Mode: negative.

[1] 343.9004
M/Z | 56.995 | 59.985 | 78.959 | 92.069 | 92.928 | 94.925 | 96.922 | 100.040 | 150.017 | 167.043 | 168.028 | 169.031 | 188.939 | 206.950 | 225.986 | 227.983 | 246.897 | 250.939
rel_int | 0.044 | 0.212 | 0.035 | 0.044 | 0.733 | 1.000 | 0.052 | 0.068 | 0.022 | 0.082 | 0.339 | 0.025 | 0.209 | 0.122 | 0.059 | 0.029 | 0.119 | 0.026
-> Reads as inorganic or metal-containing ion. Confidence 0.80. tR 902 s. Collision energy 77.

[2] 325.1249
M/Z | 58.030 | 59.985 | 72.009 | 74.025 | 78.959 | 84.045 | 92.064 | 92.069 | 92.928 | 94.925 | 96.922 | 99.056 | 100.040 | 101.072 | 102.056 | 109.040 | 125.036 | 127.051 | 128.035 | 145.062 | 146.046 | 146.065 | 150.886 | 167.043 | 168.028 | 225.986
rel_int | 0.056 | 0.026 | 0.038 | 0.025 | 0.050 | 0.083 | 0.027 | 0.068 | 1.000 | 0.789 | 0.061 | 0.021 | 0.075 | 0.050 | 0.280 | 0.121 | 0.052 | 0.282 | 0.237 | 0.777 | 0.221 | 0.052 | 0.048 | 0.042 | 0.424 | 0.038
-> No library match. No formula scored well. Precursor loses C6H12O6 to 145.062. tR 903 s. Collision energy 77.

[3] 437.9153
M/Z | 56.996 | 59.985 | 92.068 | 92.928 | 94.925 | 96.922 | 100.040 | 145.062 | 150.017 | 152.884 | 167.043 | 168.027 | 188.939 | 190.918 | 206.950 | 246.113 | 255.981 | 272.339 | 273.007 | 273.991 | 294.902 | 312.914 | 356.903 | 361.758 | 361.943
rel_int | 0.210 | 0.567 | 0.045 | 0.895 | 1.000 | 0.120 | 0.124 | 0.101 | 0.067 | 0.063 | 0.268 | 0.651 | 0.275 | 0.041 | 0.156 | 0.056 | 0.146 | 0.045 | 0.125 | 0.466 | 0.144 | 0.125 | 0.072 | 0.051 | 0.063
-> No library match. No formula scored well. tR 903 s. Collision energy 77.

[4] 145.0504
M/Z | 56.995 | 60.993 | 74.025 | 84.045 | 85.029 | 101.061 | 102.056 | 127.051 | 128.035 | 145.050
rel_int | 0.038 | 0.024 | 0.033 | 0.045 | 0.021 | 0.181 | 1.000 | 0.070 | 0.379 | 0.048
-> Ion formula probably C6H9O4-. This spectrum alone may not be enough to confirm it. Much of the strong signal is not assigned to this ion. The spectrum may be mixed. tR 905 s. Collision energy 77.

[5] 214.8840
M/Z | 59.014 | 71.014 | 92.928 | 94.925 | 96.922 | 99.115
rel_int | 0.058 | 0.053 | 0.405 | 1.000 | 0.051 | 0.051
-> Reads as inorganic or metal-containing ion. Confidence 0.80. The spectrum may be mixed. tR 906 s. Collision energy 77.

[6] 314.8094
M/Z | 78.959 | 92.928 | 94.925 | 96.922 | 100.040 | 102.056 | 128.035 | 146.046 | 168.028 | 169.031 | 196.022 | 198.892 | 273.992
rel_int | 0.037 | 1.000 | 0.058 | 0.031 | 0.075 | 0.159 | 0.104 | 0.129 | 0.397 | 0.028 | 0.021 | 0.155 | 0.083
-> Reads as inorganic or metal-containing ion. Confidence 0.80. tR 906 s. Collision energy 77.

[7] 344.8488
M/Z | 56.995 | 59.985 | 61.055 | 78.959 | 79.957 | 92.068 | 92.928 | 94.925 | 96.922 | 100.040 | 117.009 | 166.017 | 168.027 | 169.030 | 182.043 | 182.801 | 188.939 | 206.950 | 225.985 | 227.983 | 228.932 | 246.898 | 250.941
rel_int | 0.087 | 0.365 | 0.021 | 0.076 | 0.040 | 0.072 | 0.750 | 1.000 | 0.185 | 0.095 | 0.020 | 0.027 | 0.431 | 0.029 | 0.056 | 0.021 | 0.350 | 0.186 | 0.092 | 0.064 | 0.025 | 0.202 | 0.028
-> Reads as inorganic or metal-containing ion. Confidence 0.80. tR 906 s. Collision energy 77.

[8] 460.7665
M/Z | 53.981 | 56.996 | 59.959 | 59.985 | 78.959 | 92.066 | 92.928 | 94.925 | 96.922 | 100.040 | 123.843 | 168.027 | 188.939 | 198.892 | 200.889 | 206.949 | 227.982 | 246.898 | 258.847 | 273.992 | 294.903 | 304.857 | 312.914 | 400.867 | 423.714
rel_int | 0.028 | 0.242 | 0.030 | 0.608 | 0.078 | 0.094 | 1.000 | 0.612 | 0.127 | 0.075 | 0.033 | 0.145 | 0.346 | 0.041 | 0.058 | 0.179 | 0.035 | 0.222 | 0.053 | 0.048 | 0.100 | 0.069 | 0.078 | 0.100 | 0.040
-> Reads as inorganic or metal-containing ion. Confidence 0.80. tR 907 s. Collision energy 77.

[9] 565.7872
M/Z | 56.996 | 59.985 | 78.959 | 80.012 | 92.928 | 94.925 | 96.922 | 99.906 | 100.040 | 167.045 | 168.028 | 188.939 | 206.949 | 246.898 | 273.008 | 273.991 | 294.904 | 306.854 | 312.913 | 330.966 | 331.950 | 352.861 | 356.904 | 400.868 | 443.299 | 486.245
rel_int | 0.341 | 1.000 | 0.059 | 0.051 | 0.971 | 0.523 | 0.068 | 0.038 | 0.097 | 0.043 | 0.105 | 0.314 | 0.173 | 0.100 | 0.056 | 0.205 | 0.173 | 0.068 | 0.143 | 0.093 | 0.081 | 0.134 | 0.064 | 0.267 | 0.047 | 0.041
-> Reads as inorganic or metal-containing ion. Confidence 0.65. tR 908 s. Collision energy 77.

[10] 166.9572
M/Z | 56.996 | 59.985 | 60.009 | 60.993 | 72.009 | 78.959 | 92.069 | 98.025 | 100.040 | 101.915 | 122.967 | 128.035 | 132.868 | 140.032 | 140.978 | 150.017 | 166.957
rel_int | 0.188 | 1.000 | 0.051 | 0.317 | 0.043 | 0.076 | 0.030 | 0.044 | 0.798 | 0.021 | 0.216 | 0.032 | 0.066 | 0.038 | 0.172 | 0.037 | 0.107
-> Reads as inorganic or metal-containing ion. Confidence 0.80. tR 909 s. Collision energy 77.

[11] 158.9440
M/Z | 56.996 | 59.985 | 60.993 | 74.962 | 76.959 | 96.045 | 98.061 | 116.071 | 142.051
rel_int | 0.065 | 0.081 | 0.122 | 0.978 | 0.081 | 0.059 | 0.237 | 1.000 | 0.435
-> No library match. No formula scored well. tR 909 s. Collision energy 77.

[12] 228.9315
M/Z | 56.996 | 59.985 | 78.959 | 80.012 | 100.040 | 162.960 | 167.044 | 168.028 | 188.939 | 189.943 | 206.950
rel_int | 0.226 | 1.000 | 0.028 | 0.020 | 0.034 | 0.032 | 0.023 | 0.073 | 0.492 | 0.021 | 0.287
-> Reads as inorganic or metal-containing ion. Confidence 0.80. tR 909 s. Collision energy 77.

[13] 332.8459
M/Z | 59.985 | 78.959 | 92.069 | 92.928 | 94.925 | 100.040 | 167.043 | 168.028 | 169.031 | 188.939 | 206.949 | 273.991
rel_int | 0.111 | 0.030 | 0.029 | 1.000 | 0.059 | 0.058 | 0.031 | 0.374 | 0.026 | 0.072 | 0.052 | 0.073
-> Reads as inorganic or metal-containing ion. Confidence 0.80. tR 910 s. Collision energy 77.

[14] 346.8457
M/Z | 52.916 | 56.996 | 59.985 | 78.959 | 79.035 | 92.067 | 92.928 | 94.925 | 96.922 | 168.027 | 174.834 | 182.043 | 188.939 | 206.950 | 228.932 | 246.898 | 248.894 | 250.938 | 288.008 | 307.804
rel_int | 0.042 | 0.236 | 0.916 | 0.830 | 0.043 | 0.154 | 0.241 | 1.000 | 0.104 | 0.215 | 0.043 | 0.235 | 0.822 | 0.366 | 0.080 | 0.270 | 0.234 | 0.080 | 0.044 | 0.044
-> Reads as inorganic or metal-containing ion. Confidence 0.80. tR 910 s. Collision energy 77.

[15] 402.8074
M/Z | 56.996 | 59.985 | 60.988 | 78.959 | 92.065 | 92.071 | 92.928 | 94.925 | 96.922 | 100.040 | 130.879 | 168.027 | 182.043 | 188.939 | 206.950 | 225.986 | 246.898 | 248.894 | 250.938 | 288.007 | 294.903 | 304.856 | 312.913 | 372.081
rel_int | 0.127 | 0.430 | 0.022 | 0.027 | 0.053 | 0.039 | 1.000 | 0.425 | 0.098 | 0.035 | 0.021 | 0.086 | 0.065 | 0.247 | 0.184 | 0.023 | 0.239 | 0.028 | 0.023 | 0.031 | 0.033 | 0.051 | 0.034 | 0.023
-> Reads as inorganic or metal-containing ion. Confidence 0.80. tR 910 s. Collision energy 77.

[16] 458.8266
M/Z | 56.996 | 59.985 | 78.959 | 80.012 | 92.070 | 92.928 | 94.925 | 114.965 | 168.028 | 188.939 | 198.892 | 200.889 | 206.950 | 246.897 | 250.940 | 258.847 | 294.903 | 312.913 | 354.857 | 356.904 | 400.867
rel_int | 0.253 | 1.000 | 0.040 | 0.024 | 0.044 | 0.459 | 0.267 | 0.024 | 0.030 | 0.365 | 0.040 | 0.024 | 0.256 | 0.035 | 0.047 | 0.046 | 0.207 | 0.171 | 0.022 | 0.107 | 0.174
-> Reads as inorganic or metal-containing ion. Confidence 0.80. tR 911 s. Collision energy 77.

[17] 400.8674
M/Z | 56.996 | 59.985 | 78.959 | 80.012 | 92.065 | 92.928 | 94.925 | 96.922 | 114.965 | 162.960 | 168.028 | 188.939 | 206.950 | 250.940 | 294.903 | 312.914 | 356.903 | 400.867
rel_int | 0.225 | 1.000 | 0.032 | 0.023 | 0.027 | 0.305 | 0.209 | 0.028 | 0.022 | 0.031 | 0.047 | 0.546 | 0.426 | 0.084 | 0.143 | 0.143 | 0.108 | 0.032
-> Reads as inorganic or metal-containing ion. Confidence 0.80. tR 911 s. Collision energy 77.

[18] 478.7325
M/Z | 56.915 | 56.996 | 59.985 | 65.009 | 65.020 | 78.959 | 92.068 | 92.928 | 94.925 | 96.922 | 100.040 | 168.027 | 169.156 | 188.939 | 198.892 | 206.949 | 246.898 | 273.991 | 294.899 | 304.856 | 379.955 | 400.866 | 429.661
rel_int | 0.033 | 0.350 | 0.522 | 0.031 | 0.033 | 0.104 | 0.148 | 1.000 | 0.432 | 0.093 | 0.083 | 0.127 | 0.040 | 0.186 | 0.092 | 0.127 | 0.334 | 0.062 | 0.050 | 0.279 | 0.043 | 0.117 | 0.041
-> Reads as inorganic or metal-containing ion. Confidence 0.80. tR 911 s. Collision energy 77.

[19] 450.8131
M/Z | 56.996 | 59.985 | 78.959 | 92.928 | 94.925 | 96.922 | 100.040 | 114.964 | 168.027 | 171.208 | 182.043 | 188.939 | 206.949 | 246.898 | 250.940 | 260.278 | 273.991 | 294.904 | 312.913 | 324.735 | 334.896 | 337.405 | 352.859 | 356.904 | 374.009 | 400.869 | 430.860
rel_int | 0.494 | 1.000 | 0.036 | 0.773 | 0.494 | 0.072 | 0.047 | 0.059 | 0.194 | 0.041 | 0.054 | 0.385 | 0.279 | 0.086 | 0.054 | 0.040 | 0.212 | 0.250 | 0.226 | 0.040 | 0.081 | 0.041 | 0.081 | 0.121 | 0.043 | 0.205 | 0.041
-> Reads as inorganic or metal-containing ion. Confidence 0.65. tR 911 s. Collision energy 77.

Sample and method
Acquired on: Thermo Q Exactive Orbitrap
Study design: Ovarian cancer cell lines OVCAR-5 and CaOV3 and their carboplatin-resistant derivatives were compared by untargeted metabolomics to find features of chemoresistance. Media-only controls, extraction blanks and pooled QCs were also run.
This injection: method: MS/MS negative mode; run type: pooled QC; material: Cultured cells; chromatography: HILIC; SeQuant ZIC-pHILIC (150 x 4.2 mm, 5 um)
Dataset: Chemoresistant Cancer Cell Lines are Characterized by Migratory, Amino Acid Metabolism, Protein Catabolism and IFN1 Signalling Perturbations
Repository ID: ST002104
